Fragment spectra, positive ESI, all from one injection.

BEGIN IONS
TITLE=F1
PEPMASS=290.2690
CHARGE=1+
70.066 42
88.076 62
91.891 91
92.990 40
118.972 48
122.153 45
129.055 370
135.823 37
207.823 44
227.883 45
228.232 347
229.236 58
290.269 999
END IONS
The ion is C16H36NO3+. A better scan would help confirm this. RT = 3.6 min

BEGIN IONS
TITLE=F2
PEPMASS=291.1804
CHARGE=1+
81.070 127 C6H9+
93.070 144 C7H9+ (loss of C7H18O6)
95.086 91 C7H11+ (loss of C7H16O6)
97.065 200 C6H9O+ (loss of C8H18O5)
107.086 162 C8H11+ (loss of C6H16O6)
121.101 87 C9H13+ (loss of C5H14O6)
129.055 485 C6H9O3+ (loss of C8H18O3)
135.117 683 C10H15+ (loss of C4H12O6)
153.127 516 C10H17O+ (loss of C4H10O5)
154.131 99
163.112 118 C11H15O+ (loss of C3H12O5)
199.133 132 C11H19O3+ (loss of C3H8O3)
217.144 670 C11H21O4+ (loss of C3H6O2)
218.147 85
255.159 999 C14H23O4+ (loss of 2 H2O)
256.162 125
273.170 683 C14H25O5+ (loss of H2O)
274.173 119
END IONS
A weak lead: MG 11:1;O2, C14H26O6, [M+H]+. RT = 3.3 min

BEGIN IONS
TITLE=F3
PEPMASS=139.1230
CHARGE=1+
70.066 77 C4H8N+ (loss of C4H7N)
74.097 331 C4H12N+ (loss of C4H3N)
81.034 93
83.049 45
94.065 234 C6H8N+ (loss of C2H7N)
96.081 47 C6H10N+ (loss of C2H5N)
97.065 70
97.076 79 C5H9N2+ (loss of C3H6)
98.060 40
98.096 85 C6H12N+ (loss of C2H3N)
111.968 78
112.039 55
112.099 49
113.964 48
121.040 43
121.076 117
122.060 216
139.123 999 C8H15N2+ precursor
END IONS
Best ion formula, uncertain: C8H15N2+. RT = 3.4 min

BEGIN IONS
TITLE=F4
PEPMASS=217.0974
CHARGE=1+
80.050 209 C5H6N+ (loss of C7H7NO2)
80.948 500
81.034 429 C5H5O+ (loss of C7H8N2O)
81.070 192 C6H9+ (loss of C6H4N2O2)
94.065 244 C6H8N+ (loss of C6H5NO2)
95.049 232 C6H7O+ (loss of C6H6N2O)
111.044 242 C6H7O2+ (loss of C6H6N2)
155.070 622
163.148 212
172.076 251 C11H10NO+ (loss of CH3NO)
173.081 503
175.087 502 C10H11N2O+ (loss of C2H2O)
176.070 264 C10H10NO2+ (loss of C2H3N)
189.102 315 C11H13N2O+ (loss of CO)
190.086 297 C11H12NO2+ (loss of HCN)
199.087 366 C12H11N2O+ (loss of H2O)
200.070 383 C12H10NO2+ (loss of NH3)
217.097 999 C12H13N2O2+ precursor
END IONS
Best ion formula, uncertain: C12H13N2O2+. RT = 3.5 min

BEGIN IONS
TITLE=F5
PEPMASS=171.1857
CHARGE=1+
72.081 64 C4H10N+ (loss of C6H13N)
86.097 37
88.953 36
89.071 46
98.060 31
100.112 999 C6H14N+ (loss of C4H9N)
101.115 56
113.107 38
126.055 117
127.039 76
128.143 54 C8H18N+ (loss of C2H5N)
138.055 43
142.147 230
171.186 75 C10H23N2+ precursor
END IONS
Likely formula C10H22N2 ([M+H]+, ion C10H23N2+). RT = 3.6 min

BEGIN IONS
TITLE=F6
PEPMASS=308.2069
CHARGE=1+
67.055 63 C5H7+
69.070 140 C5H9+
81.070 100 C6H9+
95.086 100 C7H11+
97.065 98 C6H9O+
107.086 113 C8H11+
135.117 603 C10H15+ (loss of C4H15NO6)
136.120 71
153.127 482 C10H17O+ (loss of C4H13NO5)
163.112 66 C11H15O+ (loss of C3H15NO5)
199.133 209 C11H19O3+ (loss of C3H11NO3)
217.144 605 C11H21O4+ (loss of C3H9NO2)
218.147 97
255.159 999 C14H23O4+ (loss of 2 H2O + NH3)
256.162 140
273.170 882 C14H25O5+ (loss of H2O + NH3)
274.174 189
290.211 68
END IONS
A weak lead: MG 11:1;O2, C14H26O6, [M+NH4]+. RT = 3.3 min

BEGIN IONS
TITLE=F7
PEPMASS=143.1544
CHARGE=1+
70.065 57 C4H8N+ (loss of C4H11N)
72.081 204 C4H10N+ (loss of C4H9N)
84.045 57
84.960 571
85.076 59 C4H9N2+ (loss of C4H10)
96.044 89
97.029 43
98.060 267
98.096 52 C6H12N+ (loss of C2H7N)
99.044 64
100.112 999 C6H14N+ (loss of C2H5N)
101.115 64
102.970 78
114.115 817
115.119 58
125.023 99
126.055 102
143.154 161 C8H19N2+ precursor
END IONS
Likely formula C8H18N2 ([M+H]+, ion C8H19N2+). RT = 3.3 min

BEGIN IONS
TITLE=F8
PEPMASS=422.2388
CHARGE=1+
69.070 145 C5H9+
83.086 604 C6H11+
97.101 149 C7H13+
111.080 353 C7H11O+
125.096 218 C8H13O+
139.075 115 C8H11O2+
143.070 262 C7H11O3+
157.086 391 C8H13O3+
175.097 433 C8H15O4+
189.112 185 C9H17O4+
199.097 127 C10H15O4+
213.112 999 C11H17O4+
214.116 152
217.107 285 C10H17O5+
227.128 432 C12H19O4+ (loss of C7H17NO5)
231.123 525 C11H19O5+ (loss of C8H17NO4)
245.139 318 C12H21O5+ (loss of C7H15NO4)
387.202 417 C19H31O8+ (loss of H2O + NH3)
END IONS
Best ion formula, uncertain: C19H36NO9+. RT = 3.5 min

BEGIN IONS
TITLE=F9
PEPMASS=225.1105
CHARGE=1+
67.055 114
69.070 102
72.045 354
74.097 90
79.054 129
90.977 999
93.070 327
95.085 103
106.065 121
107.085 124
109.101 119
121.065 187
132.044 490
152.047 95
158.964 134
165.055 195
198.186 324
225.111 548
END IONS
Best ion formula, uncertain: C10H18NaO4+. Another ion of the same compound would help confirm this. Some main peaks are unassigned, so the spectrum may be mixed. RT = 3.5 min

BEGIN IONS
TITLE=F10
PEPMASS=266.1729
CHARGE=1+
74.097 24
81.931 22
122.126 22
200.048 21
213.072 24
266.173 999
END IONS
Best ion formula, uncertain: C13H25NNaO3+. Another ion of the same compound would help confirm this. RT = 3.6 min

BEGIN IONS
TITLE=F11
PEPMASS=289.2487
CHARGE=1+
90.977 108
129.055 63 C6H9O3+ (loss of C9H24N2)
163.148 42 C12H19+ (loss of C3H14N2O3)
180.175 100 C12H22N+ (loss of C3H11NO3)
198.185 31
208.170 66 C13H22NO+ (loss of C2H11NO2)
220.935 32
226.180 999 C13H24NO2+ (loss of C2H9NO)
227.184 176
244.191 73 C13H26NO3+ (loss of C2H7N)
END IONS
Best ion formula, uncertain: C15H33N2O3+. RT = 3.6 min

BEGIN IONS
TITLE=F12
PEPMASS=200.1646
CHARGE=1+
67.055 401 C5H7+ (loss of C6H15NO2)
69.070 302 C5H9+ (loss of C6H13NO2)
71.049 283 C4H7O+ (loss of C7H15NO)
81.070 674 C6H9+ (loss of C5H13NO2)
85.029 150 C4H5O2+ (loss of C7H17N)
85.065 323 C5H9O+ (loss of C6H13NO)
93.070 196 C7H9+ (loss of C4H13NO2)
95.086 999 C7H11+ (loss of C4H11NO2)
109.101 246 C8H13+ (loss of C3H9NO2)
119.086 260 C9H11+ (loss of C2H11NO2)
128.143 575
128.951 175
137.096 350 C9H13O+ (loss of C2H9NO)
147.117 331 C11H15+ (loss of 2 H2O + NH3)
155.107 383 C9H15O2+ (loss of C2H7N)
165.127 257 C11H17O+ (loss of H2O + NH3)
182.154 187 C11H20NO+ (loss of H2O)
200.164 167 C11H22NO2+ precursor
END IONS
The ion is C11H22NO2+. A better scan would help confirm this. RT = 3.3 min

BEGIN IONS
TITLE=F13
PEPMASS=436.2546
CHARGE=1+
83.086 405 C6H11+
97.101 218 C7H13+
111.080 212 C7H11O+
125.096 456 C8H13O+
157.086 245 C8H13O3+
171.101 182 C9H15O3+
175.097 361 C8H15O4+
189.112 407 C9H17O4+
213.112 565 C11H17O4+
227.128 716 C12H19O4+
228.131 110
231.123 811 C11H19O5+
232.126 93
245.138 999 C12H21O5+ (loss of C8H17NO4)
246.142 155
383.206 128 C20H31O7+ (loss of 2 H2O + NH3)
401.217 395 C20H33O8+ (loss of H2O + NH3)
402.221 92
END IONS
Best ion formula, uncertain: C20H38NO9+. RT = 3.6 min

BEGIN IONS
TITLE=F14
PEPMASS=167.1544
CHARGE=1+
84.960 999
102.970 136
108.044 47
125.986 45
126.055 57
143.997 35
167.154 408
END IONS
Best ion formula, uncertain: C10H19N2+. Another ion of the same compound would help confirm this. Some main peaks are unassigned, so the spectrum may be mixed. RT = 3.4 min

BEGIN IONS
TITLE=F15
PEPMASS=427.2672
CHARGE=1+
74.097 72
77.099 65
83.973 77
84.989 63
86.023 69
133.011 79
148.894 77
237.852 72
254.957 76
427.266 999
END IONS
Best ion formula, uncertain: C21H40NaO7+. Another ion of the same compound would help confirm this. RT = 3.6 min

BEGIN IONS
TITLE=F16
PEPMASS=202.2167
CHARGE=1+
55.055 118 C4H7+ (loss of C8H21NO)
62.060 73 C2H8NO+ (loss of C10H20)
67.055 62 C5H7+ (loss of C7H21NO)
81.070 63 C6H9+ (loss of C6H19NO)
83.086 137 C6H11+ (loss of C6H17NO)
86.097 82 C5H12N+ (loss of C7H16O)
91.891 59
93.070 58
97.101 460 C7H13+ (loss of C5H15NO)
107.085 168
125.096 615
126.055 77
128.143 158 C8H18N+ (loss of C4H10O)
135.081 57
153.091 66
175.087 65
184.206 65 C12H26N+ (loss of H2O)
202.217 999 C12H28NO+ precursor
END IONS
Likely formula C12H27NO ([M+H]+, ion C12H28NO+). RT = 3.6 min

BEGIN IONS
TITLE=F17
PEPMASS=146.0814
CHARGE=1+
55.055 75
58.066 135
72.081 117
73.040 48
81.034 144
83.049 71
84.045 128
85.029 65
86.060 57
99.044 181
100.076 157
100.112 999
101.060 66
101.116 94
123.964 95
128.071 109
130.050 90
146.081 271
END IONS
The ion is C6H12NO3+. RT = 3.4 min

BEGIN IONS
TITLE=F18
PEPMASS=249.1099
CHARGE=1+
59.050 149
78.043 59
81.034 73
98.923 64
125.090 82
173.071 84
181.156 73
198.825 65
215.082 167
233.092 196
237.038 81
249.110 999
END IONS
The ion is C12H18NaO4+. Another ion of the same compound would help confirm this. RT = 3.4 min

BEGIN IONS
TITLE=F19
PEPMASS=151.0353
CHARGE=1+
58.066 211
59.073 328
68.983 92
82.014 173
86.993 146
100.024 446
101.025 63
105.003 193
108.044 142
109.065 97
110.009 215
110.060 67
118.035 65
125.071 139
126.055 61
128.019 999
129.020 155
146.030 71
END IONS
Reads as magnesium adduct ion (MgC5H7N2O2+). A better scan would help confirm this. RT = 3.3 min

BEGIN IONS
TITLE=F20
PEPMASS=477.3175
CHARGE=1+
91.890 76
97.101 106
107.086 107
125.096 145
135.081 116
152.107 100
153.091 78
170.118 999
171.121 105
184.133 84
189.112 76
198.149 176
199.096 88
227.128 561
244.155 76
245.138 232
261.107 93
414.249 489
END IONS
Low-mass fragments fit 170.118 C9H16NO2+, 153.091 C9H13O2+, 152.107 C9H14NO+, 135.081 C9H11O+, 125.096 C8H13O+, 107.086 C8H11+, 97.101 C7H13+. Tentative formulas, best first: C23H45N2O8+ 0.36. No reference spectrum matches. RT = 3.5 min

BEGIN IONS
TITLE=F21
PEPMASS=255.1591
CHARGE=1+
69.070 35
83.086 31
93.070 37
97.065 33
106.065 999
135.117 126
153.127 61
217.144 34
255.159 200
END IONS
Best ion formula, uncertain: C14H23O4+. The call may need more than this one scan. Some main peaks are unassigned, so the spectrum may be mixed. RT = 3.3 min

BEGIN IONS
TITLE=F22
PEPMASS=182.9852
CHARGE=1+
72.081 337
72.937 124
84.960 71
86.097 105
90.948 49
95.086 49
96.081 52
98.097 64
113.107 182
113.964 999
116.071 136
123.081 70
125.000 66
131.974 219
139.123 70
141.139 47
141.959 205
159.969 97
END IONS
Likely inorganic or metal-containing ion. RT = 3.4 min

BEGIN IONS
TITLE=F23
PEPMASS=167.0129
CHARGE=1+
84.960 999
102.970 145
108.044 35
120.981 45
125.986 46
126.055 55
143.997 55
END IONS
Reads as calcium adduct ion (CaC5H7N2O2+). RT = 3.5 min

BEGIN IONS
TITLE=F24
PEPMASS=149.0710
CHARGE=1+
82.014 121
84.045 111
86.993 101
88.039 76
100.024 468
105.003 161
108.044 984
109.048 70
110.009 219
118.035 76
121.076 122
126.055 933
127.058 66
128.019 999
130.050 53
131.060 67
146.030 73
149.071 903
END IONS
Best ion formula, uncertain: C8H9N2O+. Some main peaks are unassigned, so the spectrum may be mixed. RT = 3.5 min

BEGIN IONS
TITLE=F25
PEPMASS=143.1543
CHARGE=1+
70.065 61 C4H8N+ (loss of C4H11N)
72.081 224 C4H10N+ (loss of C4H9N)
84.045 56
84.960 482
85.076 82 C4H9N2+ (loss of C4H10)
96.044 80
98.060 285
98.097 47 C6H12N+ (loss of C2H7N)
99.044 67
100.112 999 C6H14N+ (loss of C2H5N)
101.116 53
102.970 56
114.115 784
115.119 57
121.966 93
125.024 81
126.055 95
143.154 117 C8H19N2+ precursor
END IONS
Likely formula C8H18N2 ([M+H]+, ion C8H19N2+). RT = 3.6 min

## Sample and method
Source: Homo sapiens
Acquired on: Q Exactive
Sample metadata: material: human milk
Accession: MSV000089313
